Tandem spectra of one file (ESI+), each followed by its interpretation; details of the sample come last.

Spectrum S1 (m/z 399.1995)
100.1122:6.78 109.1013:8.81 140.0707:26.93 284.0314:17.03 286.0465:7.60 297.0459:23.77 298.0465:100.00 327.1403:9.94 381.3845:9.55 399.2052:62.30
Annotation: Fragments with one fitting formula: 140.0707 C7H10NO2+, 109.1013 C8H13+, 100.1122 C6H14N+. Elutes at 9.4 min.

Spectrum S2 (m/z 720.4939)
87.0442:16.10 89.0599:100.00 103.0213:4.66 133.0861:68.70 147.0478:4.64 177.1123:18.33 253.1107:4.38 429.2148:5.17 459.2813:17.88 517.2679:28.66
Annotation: Fragments with one fitting formula: 133.0861 C6H13O3+, 89.0599 C4H9O2+, 87.0442 C4H7O2+. Often a marker: 133.0861 (polyethylene glycol unit), 89.0599 (polyethylene glycol unit); isomers are possible. Elutes at 9.4 min.

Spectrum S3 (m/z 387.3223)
101.0598:14.04[C5H9O2+] 111.0442:33.25[C6H7O2+] 115.0867:100.00[C5H11N2O+] 116.0708:8.42[C5H10NO2+] 129.0547:20.31[C6H9O3+] 187.0967:48.32[C9H15O4+] 201.1122:8.18[C10H17O4+] 241.1437:13.75 351.3009:10.35[C21H39N2O2+] 369.3116:11.96[C21H41N2O3+]
Annotation: Likely formula C21H42N2O4 ([M+H]+, ion C21H43N2O4+). A better scan would help confirm this. Estimated probability 0.80. Elutes at 9.4 min.

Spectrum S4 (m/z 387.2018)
101.0598:23.89[C5H9O2+] 111.0442:63.18[C6H7O2+] 129.0547:38.11[C6H9O3+] 147.0652:12.73[C6H11O4+] 183.1019:15.70[C10H15O3+] 187.0967:100.00[C9H15O4+] 201.1122:17.60[C10H17O4+] 219.0302:18.66 241.1436:27.49[C13H21O4+] 387.2040:26.88[C19H31O8+ precursor]
Annotation: Likely formula C19H30O8 ([M+H]+, ion C19H31O8+). Estimated probability 0.87. Elutes at 9.5 min.

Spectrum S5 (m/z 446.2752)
93.0703:20.91[C7H9+] 107.0859:10.38[C8H11+] 111.0445:31.15[C6H7O2+] 121.1015:16.49[C9H13+] 129.0550:37.94[C6H9O3+] 183.1027:16.58[C10H15O3+] 201.1124:91.50[C10H17O4+] 401.2178:43.19[C20H33O8+] 411.2193:11.25 446.2749:100.00[C22H40NO8+ precursor]
Annotation: Likely formula C22H36O8 ([M+NH4]+, ion C22H40NO8+). Estimated probability 0.89. Elutes at 9.5 min.

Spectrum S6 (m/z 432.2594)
93.0701:16.27[C7H9+] 111.0442:28.44[C6H7O2+] 129.0548:41.14[C6H9O3+] 147.0655:17.98[C6H11O4+] 183.1020:22.35[C10H15O3+] 201.1123:100.00[C10H17O4+] 263.0561:14.44 329.1592:18.07[C16H25O7+] 401.2175:64.40[C20H33O8+] 432.2580:61.28[C21H38NO8+ precursor]
Annotation: Ion formula probably C21H38NO8+. Estimated probability 0.69. Elutes at 9.5 min.

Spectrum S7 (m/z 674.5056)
97.0651:2.01 99.0805:5.11[C6H11O+] 101.0962:4.01[C6H13O+] 115.0755:12.05[C6H11O2+] 117.0911:100.00[C6H13O2+] 175.1331:38.84[C9H19O3+] 233.1751:13.44[C12H25O4+] 291.2161:2.95 447.3477:5.50
Annotation: Likely PPG (11), CC(O)COC(C)COC(C)COC(C)COC(C)COC(C)COC(C)COC(C)COC(C)COC(C)COC(C)CO (C33H68O12, [M+NH4]+). Estimated probability 0.71. Elutes at 9.5 min.
Ranked candidates for C33H68O12 [M+NH4]+: PPG (11), CC(O)COC(C)COC(C)COC(C)COC(C)COC(C)COC(C)COC(C)COC(C)COC(C)COC(C)CO: 0.71; not listed: 0.29

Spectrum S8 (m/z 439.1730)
89.0600:51.42[C4H9O2+] 107.0856:30.30[C8H11+] 121.1012:29.37[C9H13+] 195.1225:34.77[C8H19O5+] 220.9111:46.22 238.1201:100.00[C13H18O4+•] 284.9288:43.85 340.9911:35.42 397.0553:28.59 439.1736:37.23[C20H32KO8+ precursor]
Annotation: Tentatively (AA-BD)2 cylic, O=C1CCCCC(=O)OCCCCOC(=O)CCCCC(=O)OCCCCO1 (C20H32O8, [M+K]+). Another ion of the same compound would help confirm this. Estimated probability 0.64. Elutes at 9.5 min.

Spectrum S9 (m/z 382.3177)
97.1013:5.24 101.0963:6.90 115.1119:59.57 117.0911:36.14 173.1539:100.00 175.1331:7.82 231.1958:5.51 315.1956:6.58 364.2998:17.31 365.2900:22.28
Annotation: Fragments with one fitting formula: 173.1539 C10H21O2+, 117.0911 C6H13O2+, 115.1119 C7H15O+, 101.0963 C6H13O+, 97.1013 C7H13+. Elutes at 9.7 min.

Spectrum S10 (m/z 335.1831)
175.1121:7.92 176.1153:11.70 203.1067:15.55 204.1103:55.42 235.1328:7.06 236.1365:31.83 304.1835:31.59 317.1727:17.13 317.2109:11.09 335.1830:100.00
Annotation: Ion formula probably C17H28NaO5+. Another ion of the same compound would help confirm this. Elutes at 9.7 min.

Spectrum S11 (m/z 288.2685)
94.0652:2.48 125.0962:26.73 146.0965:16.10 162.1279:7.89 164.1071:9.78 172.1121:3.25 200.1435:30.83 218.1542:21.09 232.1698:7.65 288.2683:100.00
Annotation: Fragments with one fitting formula: 162.1279 C11H16N+, 146.0965 C10H12N+, 94.0652 C6H8N+. Elutes at 9.7 min.

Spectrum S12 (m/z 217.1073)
101.0235:12.26[C4H5O3+] 111.0078:2.90 119.0340:12.54[C4H7O4+] 129.0184:100.00[C5H5O4+] 143.0341:27.44[C6H7O4+] 185.0811:6.29[C9H13O4+]
Annotation: Likely formula C10H16O5 ([M+H]+, ion C10H17O5+). Estimated probability 0.84. Elutes at 9.8 min.

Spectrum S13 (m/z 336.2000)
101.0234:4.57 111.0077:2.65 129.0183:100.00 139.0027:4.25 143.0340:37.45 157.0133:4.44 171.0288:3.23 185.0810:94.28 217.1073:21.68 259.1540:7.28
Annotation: Fragments with one fitting formula: 129.0183 C5H5O4+. Elutes at 9.8 min.

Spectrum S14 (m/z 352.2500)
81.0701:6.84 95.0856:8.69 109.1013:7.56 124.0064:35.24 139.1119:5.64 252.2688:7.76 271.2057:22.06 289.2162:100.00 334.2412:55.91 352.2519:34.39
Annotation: Fragments with one fitting formula: 139.1119 C9H15O+, 109.1013 C8H13+, 95.0856 C7H11+, 81.0701 C6H9+. Elutes at 9.8 min.

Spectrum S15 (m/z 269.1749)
81.0701:17.40[C6H9+] 95.0857:28.90[C7H11+] 107.0857:17.68[C8H11+] 109.1013:38.22[C8H13+] 123.1169:17.68[C9H15+] 147.0444:17.62[C9H7O2+] 149.1328:20.34[C11H17+] 195.1382:100.00[C12H19O2+] 213.0921:21.05 252.0968:16.91
Annotation: Likely formula C15H24O4 ([M+H]+, ion C15H25O4+). Estimated probability 0.87. Elutes at 9.8 min.

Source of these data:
Source given for the study: environmental samples
MS platform: Q Exactive
Sample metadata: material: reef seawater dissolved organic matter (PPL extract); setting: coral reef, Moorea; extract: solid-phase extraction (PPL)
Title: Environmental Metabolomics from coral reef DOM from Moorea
